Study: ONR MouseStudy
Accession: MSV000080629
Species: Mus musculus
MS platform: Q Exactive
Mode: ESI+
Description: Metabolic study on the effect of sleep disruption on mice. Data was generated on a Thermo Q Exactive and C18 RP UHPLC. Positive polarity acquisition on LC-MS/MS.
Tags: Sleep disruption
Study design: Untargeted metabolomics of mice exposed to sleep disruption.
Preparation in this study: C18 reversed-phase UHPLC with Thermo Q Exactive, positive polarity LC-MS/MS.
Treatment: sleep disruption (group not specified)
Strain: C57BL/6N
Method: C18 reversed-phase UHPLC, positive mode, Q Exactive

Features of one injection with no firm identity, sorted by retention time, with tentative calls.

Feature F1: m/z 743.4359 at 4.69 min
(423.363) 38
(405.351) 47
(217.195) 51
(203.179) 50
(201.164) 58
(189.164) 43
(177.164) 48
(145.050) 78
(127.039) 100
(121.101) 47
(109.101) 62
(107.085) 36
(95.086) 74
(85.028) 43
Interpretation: Small ions: 121.101 C9H13+, 109.101 C8H13+, 107.085 C8H11+, 95.086 C7H11+, 85.028 C4H5O2+. Candidate ion formulas, none certain: C42H63O11+ (score 0.44, explains 100%). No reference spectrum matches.

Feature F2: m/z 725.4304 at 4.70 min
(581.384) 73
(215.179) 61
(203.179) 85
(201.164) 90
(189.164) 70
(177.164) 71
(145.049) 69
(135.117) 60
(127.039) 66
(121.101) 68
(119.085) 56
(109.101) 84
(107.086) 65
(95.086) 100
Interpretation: Candidate ion formulas, none certain: C35H65O15+ (score 0.52, explains 95%). The first would be C35H64O15 as [M+H]+. Assuming C35H65O15+: assigned ions: 215.179 C16H23+, 203.179 C15H23+, 201.164 C15H21+, 189.164 C14H21+, 177.164 C13H21+, 145.049 C6H9O4+, 135.117 C10H15+, 127.039 C6H7O3+, 121.101 C9H13+, 119.085 C9H11+, 109.101 C8H13+, 107.086 C8H11+, 95.086 C7H11+. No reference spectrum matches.

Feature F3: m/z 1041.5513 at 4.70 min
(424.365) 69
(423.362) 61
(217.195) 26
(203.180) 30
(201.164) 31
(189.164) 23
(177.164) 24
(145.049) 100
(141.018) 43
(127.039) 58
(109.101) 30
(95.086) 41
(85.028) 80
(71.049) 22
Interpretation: Small ions: 109.101 C8H13+, 95.086 C7H11+, 85.028 C4H5O2+, 71.049 C4H7O+. No formula scored well. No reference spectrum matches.

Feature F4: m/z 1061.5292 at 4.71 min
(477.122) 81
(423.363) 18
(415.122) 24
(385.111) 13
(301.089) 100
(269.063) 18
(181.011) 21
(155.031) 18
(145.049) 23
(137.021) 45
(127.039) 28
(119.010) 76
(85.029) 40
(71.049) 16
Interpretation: [M+Na]+ of C53H82O20; a weak lead is 3-Rha(1-2)Ara(1-2)GluA-22-DDMP Soyasaponenol B (NMR), CC1=C(O)C(=O)CC(OC2CC(C)(C)CC3C4=CCC5C6(C)CCC(OC7OC(C(=O)O)C(O)C(O)C7OC7OCC(O)C(O)C7OC7OC(C)C(O)C(O)C7O)C(C)(CO)C6CCC5(C)C4(C)CCC23C)O1 or something close to it. (p = 0.53).
Assigned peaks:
  71.049 C4H7O+
  85.029 C4H5O2+
  119.010 C5H4NaO2+
  127.039 C6H7O3+
  137.021 C5H6NaO3+
  145.049 C6H9O4+
  155.031 C5H8NaO4+
  181.011 C6H6NaO5+
  269.063 C10H14NaO7+
  301.089 C11H18NaO8+
  423.363 C30H47O+
Chance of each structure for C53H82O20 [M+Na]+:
  3-Rha(1-2)Ara(1-2)GluA-22-DDMP Soyasaponenol B (NMR), CC1=C(O)C(=O)CC(OC2CC(C)(C)CC3C4=CCC5C6(C)CCC(OC7OC(C(=O)O)C(O)C(O)C7OC7OCC(O)C(O)C7OC7OC(C)C(O)C(O)C7O)C(C)(CO)C6CCC5(C)C4(C)CCC23C)O1, p=53%
  other, p=47%

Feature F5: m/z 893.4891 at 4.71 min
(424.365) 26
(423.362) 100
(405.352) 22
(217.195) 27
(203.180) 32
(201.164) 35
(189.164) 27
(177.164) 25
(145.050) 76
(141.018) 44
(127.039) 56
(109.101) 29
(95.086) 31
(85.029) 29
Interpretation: Ion formula probably C47H73O16+. (p = 0.72).
Assigned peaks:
  85.029 C4H5O2+
  95.086 C7H11+
  109.101 C8H13+
  127.039 C6H7O3+
  141.018 C6H5O4+
  145.050 C6H9O4+
  177.164 C13H21+
  189.164 C14H21+
  201.164 C15H21+
  203.180 C15H23+
  217.195 C16H25+
  405.352 C30H45+
  423.362 C30H47O+

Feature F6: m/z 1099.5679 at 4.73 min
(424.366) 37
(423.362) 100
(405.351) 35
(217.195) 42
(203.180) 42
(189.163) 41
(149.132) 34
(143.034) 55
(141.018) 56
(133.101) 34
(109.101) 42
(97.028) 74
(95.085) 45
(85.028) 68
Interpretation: Ion formula probably C55H87O22+. (p = 0.86).
Assigned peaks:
  85.028 C4H5O2+
  95.085 C7H11+
  97.028 C5H5O2+
  109.101 C8H13+
  133.101 C10H13+
  141.018 C6H5O4+
  143.034 C6H7O4+
  149.132 C11H17+
  189.163 C14H21+
  203.180 C15H23+
  217.195 C16H25+
  405.351 C30H45+
  423.362 C30H47O+

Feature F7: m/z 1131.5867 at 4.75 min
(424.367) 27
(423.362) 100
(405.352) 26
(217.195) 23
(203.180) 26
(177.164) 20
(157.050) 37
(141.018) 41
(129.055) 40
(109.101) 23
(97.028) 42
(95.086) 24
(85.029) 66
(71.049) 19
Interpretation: Small ions: 109.101 C8H13+, 95.086 C7H11+, 85.029 C4H5O2+, 71.049 C4H7O+. No formula scored well. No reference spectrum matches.

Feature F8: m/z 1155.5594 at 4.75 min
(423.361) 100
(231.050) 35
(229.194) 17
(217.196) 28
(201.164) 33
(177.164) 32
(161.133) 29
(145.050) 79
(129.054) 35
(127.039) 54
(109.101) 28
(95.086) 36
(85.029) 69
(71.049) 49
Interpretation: Small ions: 161.133 C12H17+, 127.039 C6H7O3+, 109.101 C8H13+, 95.086 C7H11+, 85.029 C4H5O2+, 71.049 C4H7O+. No formula scored well. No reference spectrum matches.

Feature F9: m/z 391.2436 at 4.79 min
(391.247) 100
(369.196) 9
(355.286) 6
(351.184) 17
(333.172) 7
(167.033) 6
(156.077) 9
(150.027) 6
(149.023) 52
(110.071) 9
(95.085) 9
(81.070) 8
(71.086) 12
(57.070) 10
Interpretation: Small ions: 95.085 C7H11+, 81.070 C6H9+, 71.086 C5H11+, 57.070 C4H9+. No formula scored well. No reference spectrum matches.

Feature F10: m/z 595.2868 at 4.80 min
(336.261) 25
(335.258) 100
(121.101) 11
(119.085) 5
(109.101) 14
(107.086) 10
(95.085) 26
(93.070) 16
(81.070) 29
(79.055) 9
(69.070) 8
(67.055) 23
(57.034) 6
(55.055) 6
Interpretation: Probably LPI 18:3, C27H47O12P, as [M+H]+. (p = 0.72).
Assigned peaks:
  55.055 C4H7+
  57.034 C3H5O+
  67.055 C5H7+
  69.070 C5H9+
  79.055 C6H7+
  81.070 C6H9+
  93.070 C7H9+
  95.085 C7H11+
  107.086 C8H11+
  109.101 C8H13+
  119.085 C9H11+
  121.101 C9H13+
  335.258 C21H35O3+

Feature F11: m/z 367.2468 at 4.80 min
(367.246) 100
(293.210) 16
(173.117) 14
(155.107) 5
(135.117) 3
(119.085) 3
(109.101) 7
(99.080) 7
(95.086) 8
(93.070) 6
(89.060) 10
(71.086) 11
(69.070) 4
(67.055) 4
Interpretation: Ion formula probably C19H36NaO5+. This scan alone may not settle the call. (p = 0.71).
Assigned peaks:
  67.055 C5H7+
  69.070 C5H9+
  71.086 C5H11+
  93.070 C7H9+
  95.086 C7H11+
  99.080 C6H11O+
  109.101 C8H13+
  119.085 C9H11+
  135.117 C10H15+
  155.107 C9H15O2+
  173.117 C9H17O3+
  367.246 C19H36NaO5+ precursor
Chance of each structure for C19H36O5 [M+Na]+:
  bempedoic acid, CC(C)(CCCCCC(O)CCCCCC(C)(C)C(=O)O)C(=O)O, p=18%
  other, p=82%

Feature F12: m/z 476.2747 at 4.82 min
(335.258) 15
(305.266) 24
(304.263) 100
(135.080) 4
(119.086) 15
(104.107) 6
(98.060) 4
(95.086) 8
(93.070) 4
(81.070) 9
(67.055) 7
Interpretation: [M+H]+ of C23H42NO7P; a weak lead is GP-NAE 18:3, CCC=CCC=CCC=CCCCCCCCC(=O)NCCOP(=O)(O)OCC(O)CO or something close to it. Class: Glycerophospholipids. (p = 0.69).
Assigned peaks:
  67.055 C5H7+
  81.070 C6H9+
  93.070 C7H9+
  95.086 C7H11+
  98.060 C5H8NO+
  104.107 C5H14NO+
  119.086 C9H11+
  135.080 C9H11O+
  304.263 C20H34NO+
  335.258 C21H35O3+
Chance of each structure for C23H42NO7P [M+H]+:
  GP-NAE 18:3, CCC=CCC=CCC=CCCCCCCCC(=O)NCCOP(=O)(O)OCC(O)CO, p=69%
  other, p=31%

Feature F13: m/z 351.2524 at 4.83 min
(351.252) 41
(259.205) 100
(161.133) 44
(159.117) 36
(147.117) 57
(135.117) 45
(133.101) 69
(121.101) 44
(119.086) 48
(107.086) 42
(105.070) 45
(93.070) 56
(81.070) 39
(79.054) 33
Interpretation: C21H35O4+; most likely C21H34O4 as [M+H]+. No structure assigned. (p = 0.93).
Assigned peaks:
  79.054 C6H7+
  81.070 C6H9+
  93.070 C7H9+
  105.070 C8H9+
  107.086 C8H11+
  119.086 C9H11+
  121.101 C9H13+
  133.101 C10H13+
  135.117 C10H15+
  147.117 C11H15+
  159.117 C12H15+
  161.133 C12H17+
  259.205 C18H27O+
  351.252 C21H35O4+ precursor

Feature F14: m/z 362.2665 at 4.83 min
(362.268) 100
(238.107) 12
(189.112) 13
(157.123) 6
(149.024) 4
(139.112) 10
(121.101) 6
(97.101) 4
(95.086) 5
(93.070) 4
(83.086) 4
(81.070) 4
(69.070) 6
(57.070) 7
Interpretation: Small ions: 157.123 C9H17O2+, 139.112 C9H15O+, 121.101 C9H13+, 97.101 C7H13+, 95.086 C7H11+, 93.070 C7H9+, 83.086 C6H11+, 81.070 C6H9+, 69.070 C5H9+, 57.070 C4H9+. No formula scored well. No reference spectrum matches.

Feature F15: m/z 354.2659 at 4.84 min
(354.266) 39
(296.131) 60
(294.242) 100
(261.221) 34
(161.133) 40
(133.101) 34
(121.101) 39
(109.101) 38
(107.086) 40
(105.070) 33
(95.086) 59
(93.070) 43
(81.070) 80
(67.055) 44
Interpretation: C20H36NO4+; most likely C20H35NO4 as [M+H]+. No structure assigned. (p = 0.76).
Assigned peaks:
  67.055 C5H7+
  81.070 C6H9+
  93.070 C7H9+
  95.086 C7H11+
  105.070 C8H9+
  107.086 C8H11+
  109.101 C8H13+
  121.101 C9H13+
  133.101 C10H13+
  161.133 C12H17+
  261.221 C18H29O+
  294.242 C18H32NO2+
  354.266 C20H36NO4+ precursor

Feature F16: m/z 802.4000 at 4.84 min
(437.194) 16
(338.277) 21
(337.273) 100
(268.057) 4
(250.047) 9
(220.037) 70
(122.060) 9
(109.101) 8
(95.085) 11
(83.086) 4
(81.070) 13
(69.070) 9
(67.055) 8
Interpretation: Small ions: 109.101 C8H13+, 95.085 C7H11+, 81.070 C6H9+, 69.070 C5H9+, 67.055 C5H7+. No formula scored well. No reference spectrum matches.

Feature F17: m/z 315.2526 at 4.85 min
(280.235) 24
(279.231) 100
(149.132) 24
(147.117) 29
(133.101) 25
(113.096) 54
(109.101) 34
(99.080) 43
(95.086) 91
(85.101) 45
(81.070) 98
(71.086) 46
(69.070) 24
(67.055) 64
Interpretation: C18H35O4+; most likely C18H34O4 as [M+H]+. No structure assigned. Class: Fatty Acyls. (p = 0.93).
Assigned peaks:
  67.055 C5H7+
  69.070 C5H9+
  71.086 C5H11+
  81.070 C6H9+
  85.101 C6H13+
  95.086 C7H11+
  99.080 C6H11O+
  109.101 C8H13+
  113.096 C7H13O+
  133.101 C10H13+
  147.117 C11H15+
  149.132 C11H17+
  279.231 C18H31O2+

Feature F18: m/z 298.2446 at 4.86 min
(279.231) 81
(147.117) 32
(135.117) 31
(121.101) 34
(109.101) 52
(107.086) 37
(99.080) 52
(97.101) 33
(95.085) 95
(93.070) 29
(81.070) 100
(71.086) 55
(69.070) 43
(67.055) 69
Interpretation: Ion formula probably C18H33O3+. The selected precursor is its M+1 isotope peak. (p = 0.57)

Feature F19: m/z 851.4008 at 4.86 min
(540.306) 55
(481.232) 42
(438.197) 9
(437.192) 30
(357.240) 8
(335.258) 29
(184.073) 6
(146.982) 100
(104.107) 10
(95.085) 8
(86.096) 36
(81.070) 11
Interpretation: Small ions: 104.107 C5H14NO+, 95.085 C7H11+, 86.096 C5H12N+, 81.070 C6H9+. No formula scored well. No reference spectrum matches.

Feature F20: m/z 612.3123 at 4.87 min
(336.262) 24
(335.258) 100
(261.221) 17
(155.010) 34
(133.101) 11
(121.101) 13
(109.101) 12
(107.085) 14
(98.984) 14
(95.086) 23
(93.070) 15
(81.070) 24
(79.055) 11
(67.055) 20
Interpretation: Small ions: 133.101 C10H13+, 121.101 C9H13+, 109.101 C8H13+, 107.085 C8H11+, 95.086 C7H11+, 93.070 C7H9+, 81.070 C6H9+, 79.055 C6H7+, 67.055 C5H7+. Candidate ion formulas, none certain: C32H47NNaO9+ (score 0.09, explains 100%). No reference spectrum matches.

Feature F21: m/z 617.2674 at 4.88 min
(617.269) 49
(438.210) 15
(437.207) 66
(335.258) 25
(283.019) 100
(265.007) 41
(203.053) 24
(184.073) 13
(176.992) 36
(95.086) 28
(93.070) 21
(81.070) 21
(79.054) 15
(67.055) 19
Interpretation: Tentatively the lipid LPI 18:3 (C27H47O12P, [M+Na]+). (p = 0.67).
Assigned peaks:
  67.055 C5H7+
  79.054 C6H7+
  81.070 C6H9+
  93.070 C7H9+
  95.086 C7H11+
  176.992 C3H7NaO5P+
  184.073 C9H12O4+•
  203.053 C6H12NaO6+
  265.007 C6H11NaO8P+
  283.019 C6H13NaO9P+
  335.258 C21H35O3+
  437.207 C21H35NaO6P+
  617.269 C27H47NaO12P+ precursor

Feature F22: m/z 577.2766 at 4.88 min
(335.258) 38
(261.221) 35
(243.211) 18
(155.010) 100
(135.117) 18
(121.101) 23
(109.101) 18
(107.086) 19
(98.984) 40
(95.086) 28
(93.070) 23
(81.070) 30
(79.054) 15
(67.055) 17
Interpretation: Ion formula probably C27H46O11P+. (p = 0.78).
Assigned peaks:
  67.055 C5H7+
  79.054 C6H7+
  81.070 C6H9+
  93.070 C7H9+
  95.086 C7H11+
  98.984 H4O4P+
  107.086 C8H11+
  109.101 C8H13+
  121.101 C9H13+
  135.117 C10H15+
  155.010 C3H8O5P+
  243.211 C18H27+
  261.221 C18H29O+
  335.258 C21H35O3+

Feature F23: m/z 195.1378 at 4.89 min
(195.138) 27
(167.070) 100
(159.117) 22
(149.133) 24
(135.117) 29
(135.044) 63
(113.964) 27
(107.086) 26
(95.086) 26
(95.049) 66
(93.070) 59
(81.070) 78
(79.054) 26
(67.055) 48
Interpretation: Composition C12H19O2+; not identified further. (p = 1.00).
Assigned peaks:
  67.055 C5H7+
  79.054 C6H7+
  81.070 C6H9+
  93.070 C7H9+
  95.049 C6H7O+
  95.086 C7H11+
  107.086 C8H11+
  135.117 C10H15+
  149.133 C11H17+
  159.117 C12H15+
  195.138 C12H19O2+ precursor

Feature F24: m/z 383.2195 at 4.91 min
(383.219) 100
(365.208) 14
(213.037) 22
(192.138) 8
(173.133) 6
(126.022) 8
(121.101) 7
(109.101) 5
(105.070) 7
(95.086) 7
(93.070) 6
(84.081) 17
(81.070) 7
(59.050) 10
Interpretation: Neutral losses: H2O to 365.208. Small ions: 173.133 C13H17+, 121.101 C9H13+, 109.101 C8H13+, 105.070 C8H9+, 95.086 C7H11+, 93.070 C7H9+, 84.081 C5H10N+, 81.070 C6H9+, 59.050 C3H7O+. Commonly read as 84.081 (lysine or pipecolate immonium), though other structures fit. No formula scored well. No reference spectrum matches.

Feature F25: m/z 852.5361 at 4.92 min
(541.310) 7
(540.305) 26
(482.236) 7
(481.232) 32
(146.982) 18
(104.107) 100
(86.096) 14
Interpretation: Ion formula probably C44H80NNaO11P+. (p = 0.53).
Assigned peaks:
  86.096 C5H12N+
  104.107 C5H14NO+
  146.982 C2H5NaO4P+

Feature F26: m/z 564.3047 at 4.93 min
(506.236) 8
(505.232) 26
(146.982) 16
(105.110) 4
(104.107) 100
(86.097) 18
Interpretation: Tentatively the lipid LPC 20:5 (C28H48NO7P, [M+Na]+). (p = 0.51).
Assigned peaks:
  86.097 C5H12N+
  104.107 C5H14NO+
  146.982 C2H5NaO4P+
  505.232 C25H39NaO7P+

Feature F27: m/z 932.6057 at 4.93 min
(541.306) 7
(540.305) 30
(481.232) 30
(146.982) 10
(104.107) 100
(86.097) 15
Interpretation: Small ions: 104.107 C5H14NO+, 86.097 C5H12N+. Commonly read as 104.107 (choline), though other structures fit. No formula scored well. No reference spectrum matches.

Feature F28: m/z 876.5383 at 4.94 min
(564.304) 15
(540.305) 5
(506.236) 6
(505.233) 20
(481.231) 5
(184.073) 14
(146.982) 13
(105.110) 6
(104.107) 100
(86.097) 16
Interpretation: Small ions: 104.107 C5H14NO+, 86.097 C5H12N+. Commonly read as 104.107 (choline), though other structures fit. No formula scored well. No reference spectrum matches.

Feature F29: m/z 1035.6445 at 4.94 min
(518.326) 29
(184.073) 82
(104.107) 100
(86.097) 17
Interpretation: Tentatively the lipid LPC 18:3 (C26H48NO7P, [2M+H]+). Another ion of the same compound would help confirm this. (p = 0.68).
Assigned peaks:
  86.097 C5H12N+
  104.107 C5H14NO+
  184.073 C5H15NO4P+
